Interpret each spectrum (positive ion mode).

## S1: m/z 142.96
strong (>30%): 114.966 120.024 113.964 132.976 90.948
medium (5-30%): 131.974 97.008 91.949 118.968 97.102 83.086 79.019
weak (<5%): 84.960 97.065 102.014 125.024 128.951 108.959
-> Likely inorganic or metal-containing ion. Retention 0.4 min.

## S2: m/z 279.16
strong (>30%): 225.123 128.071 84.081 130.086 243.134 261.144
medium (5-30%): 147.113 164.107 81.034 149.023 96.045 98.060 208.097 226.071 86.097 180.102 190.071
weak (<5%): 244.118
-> Low-mass fragments fit 147.113 C6H15N2O2+, 98.060 C5H8NO+, 86.097 C5H12N+, 84.081 C5H10N+, 81.034 C5H5O+. Commonly read as 84.081 (lysine or pipecolate immonium), though other structures fit. Retention 0.5 min.

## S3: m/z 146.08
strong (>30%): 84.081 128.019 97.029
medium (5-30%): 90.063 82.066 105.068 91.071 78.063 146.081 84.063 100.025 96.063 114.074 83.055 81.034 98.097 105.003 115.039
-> Low-mass fragments fit 115.039 C5H7O3+, 98.097 C6H12N+, 84.081 C5H10N+, 82.066 C5H8N+. Commonly read as 84.081 (lysine or pipecolate immonium), though other structures fit. Retention 0.5 min.

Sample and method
Species: Homo sapiens
Instrument: Q Exactive
Study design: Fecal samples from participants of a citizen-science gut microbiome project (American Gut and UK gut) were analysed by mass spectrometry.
Sample: material: feces; method: Q Exactive
Study: AMG SeedGrant
Repository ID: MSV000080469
